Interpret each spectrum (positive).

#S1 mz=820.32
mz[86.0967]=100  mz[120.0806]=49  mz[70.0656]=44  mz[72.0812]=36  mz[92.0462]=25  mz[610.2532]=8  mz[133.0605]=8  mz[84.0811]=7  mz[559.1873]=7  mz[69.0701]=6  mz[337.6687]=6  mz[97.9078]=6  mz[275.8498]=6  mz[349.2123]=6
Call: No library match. No confident formula. By mass alone: 120.0806 C8H10N+, 86.0967 C5H12N+, 84.0811 C5H10N+, 72.0812 C4H10N+, 70.0656 C4H8N+, 69.0701 C5H9+. Often a marker: 120.0806 (phenylalanine immonium), 86.0967 (leucine or isoleucine immonium), 70.0656 (proline immonium); isomers are possible. RT 728 s.

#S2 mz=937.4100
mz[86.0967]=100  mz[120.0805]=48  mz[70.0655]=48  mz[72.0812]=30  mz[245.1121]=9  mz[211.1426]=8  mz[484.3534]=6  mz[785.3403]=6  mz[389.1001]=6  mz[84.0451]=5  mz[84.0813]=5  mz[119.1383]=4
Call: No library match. No confident formula. By mass alone: 120.0805 C8H10N+, 86.0967 C5H12N+, 84.0813 C5H10N+, 72.0812 C4H10N+, 70.0655 C4H8N+. Often a marker: 120.0805 (phenylalanine immonium), 86.0967 (leucine or isoleucine immonium), 70.0655 (proline immonium); isomers are possible. RT 714 s.

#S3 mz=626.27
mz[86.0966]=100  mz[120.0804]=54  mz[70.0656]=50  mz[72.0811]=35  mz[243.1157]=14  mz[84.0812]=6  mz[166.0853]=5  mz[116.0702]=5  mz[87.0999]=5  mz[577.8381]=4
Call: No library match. No confident formula. By mass alone: 120.0804 C8H10N+, 116.0702 C5H10NO2+, 86.0966 C5H12N+, 84.0812 C5H10N+, 72.0811 C4H10N+, 70.0656 C4H8N+. Often a marker: 120.0804 (phenylalanine immonium), 86.0966 (leucine or isoleucine immonium), 70.0656 (proline immonium); isomers are possible. RT 703 s.

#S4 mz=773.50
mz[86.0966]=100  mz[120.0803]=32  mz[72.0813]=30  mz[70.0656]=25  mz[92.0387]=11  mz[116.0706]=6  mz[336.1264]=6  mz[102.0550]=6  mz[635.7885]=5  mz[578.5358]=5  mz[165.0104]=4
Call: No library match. No confident formula. By mass alone: 120.0803 C8H10N+, 116.0706 C5H10NO2+, 102.0550 C4H8NO2+, 86.0966 C5H12N+, 72.0813 C4H10N+, 70.0656 C4H8N+. Often a marker: 120.0803 (phenylalanine immonium), 86.0966 (leucine or isoleucine immonium), 70.0656 (proline immonium); isomers are possible. RT 725 s.

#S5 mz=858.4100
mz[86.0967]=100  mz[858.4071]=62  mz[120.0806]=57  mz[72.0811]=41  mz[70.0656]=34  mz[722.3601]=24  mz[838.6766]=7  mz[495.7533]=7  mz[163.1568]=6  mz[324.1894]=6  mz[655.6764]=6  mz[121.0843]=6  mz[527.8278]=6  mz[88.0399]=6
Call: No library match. No confident formula. By mass alone: 120.0806 C8H10N+, 88.0399 C3H6NO2+, 86.0967 C5H12N+, 72.0811 C4H10N+, 70.0656 C4H8N+. Often a marker: 120.0806 (phenylalanine immonium), 86.0967 (leucine or isoleucine immonium), 70.0656 (proline immonium); isomers are possible. RT 720 s.

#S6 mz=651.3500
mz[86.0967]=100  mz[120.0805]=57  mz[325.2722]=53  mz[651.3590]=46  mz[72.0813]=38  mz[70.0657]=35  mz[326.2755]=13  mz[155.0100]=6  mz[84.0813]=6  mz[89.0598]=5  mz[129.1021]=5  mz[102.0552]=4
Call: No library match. No confident formula. By mass alone: 120.0805 C8H10N+, 89.0598 C4H9O2+, 86.0967 C5H12N+, 84.0813 C5H10N+, 72.0813 C4H10N+, 70.0657 C4H8N+. Often a marker: 120.0805 (phenylalanine immonium), 86.0967 (leucine or isoleucine immonium), 70.0657 (proline immonium); isomers are possible. RT 710 s.

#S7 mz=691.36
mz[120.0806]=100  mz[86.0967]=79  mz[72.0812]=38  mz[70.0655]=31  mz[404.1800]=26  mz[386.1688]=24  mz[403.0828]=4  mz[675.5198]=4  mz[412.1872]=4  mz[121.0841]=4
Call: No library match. No confident formula. By mass alone: 120.0806 C8H10N+, 86.0967 C5H12N+, 72.0812 C4H10N+, 70.0655 C4H8N+. Often a marker: 120.0806 (phenylalanine immonium), 86.0967 (leucine or isoleucine immonium), 70.0655 (proline immonium); isomers are possible. RT 726 s.

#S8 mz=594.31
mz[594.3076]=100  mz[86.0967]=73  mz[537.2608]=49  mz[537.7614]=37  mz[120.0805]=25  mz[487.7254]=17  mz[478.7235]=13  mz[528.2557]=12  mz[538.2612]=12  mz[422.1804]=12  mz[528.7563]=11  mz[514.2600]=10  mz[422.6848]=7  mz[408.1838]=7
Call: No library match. No confident formula. By mass alone: 120.0805 C8H10N+, 86.0967 C5H12N+. Often a marker: 120.0805 (phenylalanine immonium), 86.0967 (leucine or isoleucine immonium); isomers are possible. RT 712 s.

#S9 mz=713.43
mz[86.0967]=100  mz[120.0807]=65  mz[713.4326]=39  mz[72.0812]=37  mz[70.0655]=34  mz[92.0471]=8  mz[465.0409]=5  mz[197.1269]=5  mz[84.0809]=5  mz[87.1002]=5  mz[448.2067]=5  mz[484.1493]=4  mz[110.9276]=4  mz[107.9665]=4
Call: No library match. No confident formula. By mass alone: 120.0807 C8H10N+, 86.0967 C5H12N+, 84.0809 C5H10N+, 72.0812 C4H10N+, 70.0655 C4H8N+. Often a marker: 120.0807 (phenylalanine immonium), 86.0967 (leucine or isoleucine immonium), 70.0655 (proline immonium); isomers are possible. RT 725 s.

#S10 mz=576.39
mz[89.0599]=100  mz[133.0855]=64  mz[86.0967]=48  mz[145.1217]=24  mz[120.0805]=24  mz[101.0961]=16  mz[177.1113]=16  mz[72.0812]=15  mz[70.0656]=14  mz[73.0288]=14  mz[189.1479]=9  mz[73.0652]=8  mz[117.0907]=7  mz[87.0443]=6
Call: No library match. No confident formula. By mass alone: 120.0805 C8H10N+, 101.0961 C6H13O+, 89.0599 C4H9O2+, 87.0443 C4H7O2+, 86.0967 C5H12N+, 73.0652 C4H9O+, 73.0288 C3H5O2+, 72.0812 C4H10N+, 70.0656 C4H8N+. Often a marker: 120.0805 (phenylalanine immonium), 89.0599 (polyethylene glycol unit), 86.0967 (leucine or isoleucine immonium); isomers are possible. RT 719 s.

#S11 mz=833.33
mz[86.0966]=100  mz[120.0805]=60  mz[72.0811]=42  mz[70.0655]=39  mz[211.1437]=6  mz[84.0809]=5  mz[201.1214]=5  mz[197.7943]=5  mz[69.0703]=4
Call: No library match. No confident formula. By mass alone: 120.0805 C8H10N+, 86.0966 C5H12N+, 72.0811 C4H10N+, 70.0655 C4H8N+. Often a marker: 120.0805 (phenylalanine immonium), 86.0966 (leucine or isoleucine immonium), 70.0655 (proline immonium); isomers are possible. RT 701 s.

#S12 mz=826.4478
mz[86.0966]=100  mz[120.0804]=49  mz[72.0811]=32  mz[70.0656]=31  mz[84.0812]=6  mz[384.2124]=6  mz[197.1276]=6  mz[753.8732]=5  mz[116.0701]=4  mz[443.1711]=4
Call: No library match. No confident formula. By mass alone: 120.0804 C8H10N+, 86.0966 C5H12N+, 84.0812 C5H10N+, 72.0811 C4H10N+, 70.0656 C4H8N+. Often a marker: 120.0804 (phenylalanine immonium), 86.0966 (leucine or isoleucine immonium), 70.0656 (proline immonium); isomers are possible. RT 715 s.

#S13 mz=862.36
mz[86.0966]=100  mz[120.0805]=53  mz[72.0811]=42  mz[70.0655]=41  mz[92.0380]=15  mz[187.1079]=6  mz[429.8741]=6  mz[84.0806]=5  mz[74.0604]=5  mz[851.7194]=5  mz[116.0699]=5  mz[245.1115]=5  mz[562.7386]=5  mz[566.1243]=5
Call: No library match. No confident formula. By mass alone: 120.0805 C8H10N+, 86.0966 C5H12N+, 84.0806 C5H10N+, 74.0604 C3H8NO+, 72.0811 C4H10N+, 70.0655 C4H8N+. Often a marker: 120.0805 (phenylalanine immonium), 86.0966 (leucine or isoleucine immonium), 70.0655 (proline immonium); isomers are possible. RT 704 s.

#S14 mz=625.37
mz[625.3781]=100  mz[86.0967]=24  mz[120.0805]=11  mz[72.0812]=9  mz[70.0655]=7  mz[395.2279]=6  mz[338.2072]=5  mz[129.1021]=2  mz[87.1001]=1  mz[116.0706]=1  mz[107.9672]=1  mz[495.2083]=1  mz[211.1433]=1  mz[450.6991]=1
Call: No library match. No confident formula. By mass alone: 129.1021 C6H13N2O+, 120.0805 C8H10N+, 116.0706 C5H10NO2+, 86.0967 C5H12N+, 72.0812 C4H10N+, 70.0655 C4H8N+. Often a marker: 120.0805 (phenylalanine immonium), 86.0967 (leucine or isoleucine immonium), 70.0655 (proline immonium); isomers are possible. RT 722 s.

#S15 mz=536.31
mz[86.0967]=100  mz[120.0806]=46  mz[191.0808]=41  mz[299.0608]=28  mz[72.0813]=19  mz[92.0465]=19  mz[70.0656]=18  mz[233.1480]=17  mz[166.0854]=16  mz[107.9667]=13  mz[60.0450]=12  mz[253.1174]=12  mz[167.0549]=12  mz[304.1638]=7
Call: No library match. No confident formula. By mass alone: 120.0806 C8H10N+, 86.0967 C5H12N+, 72.0813 C4H10N+, 70.0656 C4H8N+, 60.0450 C2H6NO+. Often a marker: 120.0806 (phenylalanine immonium), 70.0656 (proline immonium); isomers are possible. RT 723 s.

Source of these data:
Sample origin: Nostoc punctiforme
Mass spectrometer: Q Exactive
Preparation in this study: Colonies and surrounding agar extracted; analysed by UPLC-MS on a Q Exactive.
Extract: agar surrounding colonies
Strain: ATCC 29133 (PCC 73102)
Genotype: pks2 knockout
Study: Nostoc punctiforme ATCC 29133
Accession: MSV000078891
